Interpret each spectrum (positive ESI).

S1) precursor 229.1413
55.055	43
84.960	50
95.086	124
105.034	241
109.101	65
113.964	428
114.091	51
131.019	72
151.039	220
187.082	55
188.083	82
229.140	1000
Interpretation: Unassigned. Retention 60 s.

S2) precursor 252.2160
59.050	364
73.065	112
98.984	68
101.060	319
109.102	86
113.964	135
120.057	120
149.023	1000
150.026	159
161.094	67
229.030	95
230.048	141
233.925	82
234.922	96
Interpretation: No confident match or formula. Retention 60 s.

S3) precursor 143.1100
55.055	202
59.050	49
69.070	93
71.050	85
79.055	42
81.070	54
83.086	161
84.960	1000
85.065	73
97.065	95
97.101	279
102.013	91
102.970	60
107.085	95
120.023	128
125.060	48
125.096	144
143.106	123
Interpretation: Unknown. Retention 53 s.

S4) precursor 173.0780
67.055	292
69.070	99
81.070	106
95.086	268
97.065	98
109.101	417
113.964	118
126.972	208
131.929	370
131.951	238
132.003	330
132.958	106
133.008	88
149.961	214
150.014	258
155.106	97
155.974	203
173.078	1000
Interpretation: Ion formula probably C6H14NaO4+. This spectrum alone may not be enough to confirm it. Much of the strong signal is not assigned to this ion. Retention 59 s.

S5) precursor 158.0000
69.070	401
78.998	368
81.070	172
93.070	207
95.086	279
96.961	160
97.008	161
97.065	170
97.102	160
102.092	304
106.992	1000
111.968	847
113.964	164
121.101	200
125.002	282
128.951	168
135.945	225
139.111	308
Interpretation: No confident match or formula. Retention 55 s.

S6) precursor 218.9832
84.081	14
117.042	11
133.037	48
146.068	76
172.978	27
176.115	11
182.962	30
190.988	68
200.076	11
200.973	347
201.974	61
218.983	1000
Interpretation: Reads as inorganic or metal-containing ion. (p = 0.80). Retention 76 s.

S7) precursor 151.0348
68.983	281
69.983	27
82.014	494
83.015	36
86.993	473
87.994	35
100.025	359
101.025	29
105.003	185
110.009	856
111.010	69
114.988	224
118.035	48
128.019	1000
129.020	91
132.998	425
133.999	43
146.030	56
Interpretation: Reads as magnesium adduct ion (MgC5H7N2O2+). A better scan would help confirm this. (p = 0.73). Retention 74 s.

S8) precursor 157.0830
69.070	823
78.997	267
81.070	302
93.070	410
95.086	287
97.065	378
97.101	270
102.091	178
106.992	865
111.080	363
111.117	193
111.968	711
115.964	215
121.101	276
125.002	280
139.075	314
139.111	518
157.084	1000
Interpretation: Ion formula probably C6H14NaO3+. A better scan would help confirm this. Much of the strong signal is not assigned to this ion. Retention 56 s.

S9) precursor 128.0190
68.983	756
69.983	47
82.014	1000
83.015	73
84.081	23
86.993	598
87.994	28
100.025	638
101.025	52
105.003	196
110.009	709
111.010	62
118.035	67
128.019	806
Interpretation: Reads as magnesium adduct ion (MgC3H6NO3+). (p = 0.56). Retention 72 s.

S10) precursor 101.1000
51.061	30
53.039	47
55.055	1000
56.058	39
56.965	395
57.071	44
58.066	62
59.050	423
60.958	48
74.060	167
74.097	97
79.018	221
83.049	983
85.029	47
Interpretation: No annotation. Retention 53 s.

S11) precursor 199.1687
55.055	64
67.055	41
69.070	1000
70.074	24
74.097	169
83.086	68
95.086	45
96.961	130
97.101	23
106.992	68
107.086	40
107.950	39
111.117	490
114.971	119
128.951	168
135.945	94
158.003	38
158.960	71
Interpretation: Likely formula C12H22O2 ([M+H]+, ion C12H23O2+). (p = 0.89). Retention 56 s.
Annotated peaks: m/z 55.055 C4H7+; m/z 67.055 C5H7+; m/z 69.070 C5H9+; m/z 83.086 C6H11+; m/z 95.086 C7H11+; m/z 111.117 C8H15+

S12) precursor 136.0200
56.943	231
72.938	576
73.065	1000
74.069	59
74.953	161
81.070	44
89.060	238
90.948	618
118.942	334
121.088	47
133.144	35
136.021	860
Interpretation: No confident match or formula. Retention 59 s.

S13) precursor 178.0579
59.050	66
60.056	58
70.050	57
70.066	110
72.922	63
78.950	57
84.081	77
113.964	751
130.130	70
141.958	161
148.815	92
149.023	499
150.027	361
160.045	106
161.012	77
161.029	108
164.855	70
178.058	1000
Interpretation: Ion formula probably C6H9N3NaO2+. This spectrum alone may not be enough to confirm it. Retention 79 s.

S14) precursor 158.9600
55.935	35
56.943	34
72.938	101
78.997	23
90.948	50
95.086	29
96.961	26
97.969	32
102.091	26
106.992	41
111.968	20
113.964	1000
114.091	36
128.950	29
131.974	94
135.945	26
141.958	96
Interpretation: Reads as inorganic or metal-containing ion. (p = 0.80). Retention 52 s.

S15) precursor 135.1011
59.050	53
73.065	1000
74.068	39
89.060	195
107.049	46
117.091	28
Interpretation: Likely 2-(2-Ethoxyethoxy)ethanol, CCOCCOCCO (C6H14O3, [M+H]+). Likely class: Organooxygen compounds. (p = 0.80). Retention 54 s.
Annotated peaks: m/z 59.050 C3H7O+; m/z 73.065 C4H9O+ from *CCOCC; m/z 89.060 C4H9O2+
Structure candidates for C6H14O3 [M+H]+, most likely first: 2-(2-Ethoxyethoxy)ethanol, CCOCCOCCO, p=0.80; something else, p=0.20

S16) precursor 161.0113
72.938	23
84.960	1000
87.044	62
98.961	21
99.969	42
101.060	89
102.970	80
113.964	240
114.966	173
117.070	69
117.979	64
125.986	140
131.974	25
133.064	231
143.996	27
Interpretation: Reads as inorganic or metal-containing ion. (p = 0.80). Retention 54 s.

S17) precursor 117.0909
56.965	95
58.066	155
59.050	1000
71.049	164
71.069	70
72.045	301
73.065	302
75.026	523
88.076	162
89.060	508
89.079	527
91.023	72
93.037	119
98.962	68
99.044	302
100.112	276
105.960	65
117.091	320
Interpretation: Ion formula C6H13O2+; adduct and structure open. Much of the strong signal is not assigned to this ion. Retention 56 s.

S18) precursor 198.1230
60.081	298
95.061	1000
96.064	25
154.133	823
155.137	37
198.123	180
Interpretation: Likely Hercynine, C[N+](C)(C)C(Cc1cnc[nH]1)C(=O)[O-] (C9H15N3O2, [M+H]+). Likely class: Carboxylic acids and derivatives. (p = 0.70). Retention 77 s.
Annotated peaks: m/z 60.081 C3H10N+ protonated trimethylamine; m/z 95.061 C5H7N2+; m/z 154.133 C8H16N3+; m/z 198.123 C9H16N3O2+ precursor
Structure candidates for C9H15N3O2 [M+H]+, most likely first: Hercynine, C[N+](C)(C)C(Cc1cnc[nH]1)C(=O)[O-], p=0.70; something else, p=0.30

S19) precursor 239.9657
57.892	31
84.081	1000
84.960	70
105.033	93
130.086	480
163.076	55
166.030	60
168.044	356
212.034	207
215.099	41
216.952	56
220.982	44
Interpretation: Reads as inorganic or metal-containing ion. A better scan would help confirm this. (p = 0.78). Retention 74 s.

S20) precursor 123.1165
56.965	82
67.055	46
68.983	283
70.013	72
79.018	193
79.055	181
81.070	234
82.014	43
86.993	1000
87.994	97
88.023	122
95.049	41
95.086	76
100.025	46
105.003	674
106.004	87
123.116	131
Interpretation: Ion formula probably C9H15+. May be an in-source fragment. Much of the strong signal is not assigned to this ion. Retention 60 s.

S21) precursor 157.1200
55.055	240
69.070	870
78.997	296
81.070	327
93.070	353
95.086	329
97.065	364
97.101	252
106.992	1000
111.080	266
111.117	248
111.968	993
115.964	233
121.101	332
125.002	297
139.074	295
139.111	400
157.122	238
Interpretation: Ion formula C9H17O2+; adduct and structure open. (p = 0.92). Retention 52 s.
Annotated peaks: m/z 55.055 C4H7+; m/z 69.070 C5H9+; m/z 81.070 C6H9+; m/z 93.070 C7H9+; m/z 95.086 C7H11+; m/z 97.065 C6H9O+; m/z 97.101 C7H13+; m/z 111.080 C7H11O+; m/z 111.117 C8H15+; m/z 121.101 C9H13+; m/z 139.111 C9H15O+; m/z 157.122 C9H17O2+ precursor

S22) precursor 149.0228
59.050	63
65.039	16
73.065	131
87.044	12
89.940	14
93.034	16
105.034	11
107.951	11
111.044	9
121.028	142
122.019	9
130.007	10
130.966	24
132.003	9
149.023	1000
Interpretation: Ion formula C8H5O3+; adduct and structure open. A better scan would help confirm this. Retention 53 s.

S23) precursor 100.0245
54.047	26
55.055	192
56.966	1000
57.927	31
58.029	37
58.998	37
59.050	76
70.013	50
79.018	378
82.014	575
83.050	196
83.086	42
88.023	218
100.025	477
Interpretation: Neutral losses: H2O to 82.014. Retention 62 s.

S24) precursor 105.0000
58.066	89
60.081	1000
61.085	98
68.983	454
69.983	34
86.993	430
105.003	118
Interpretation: No annotation. Retention 72 s.

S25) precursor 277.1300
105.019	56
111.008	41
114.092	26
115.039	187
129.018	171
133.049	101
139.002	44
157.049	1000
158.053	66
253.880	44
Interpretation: Small ions: 115.039 C5H7O3+, 105.019 C3H5O4+. Retention 55 s.

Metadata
Listed for the study as a whole: Bacteria, Fungi
Instrument: Q Exactive Plus
Sample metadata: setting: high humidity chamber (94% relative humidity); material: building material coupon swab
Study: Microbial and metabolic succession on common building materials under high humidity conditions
Tags: metabolomics, built environment
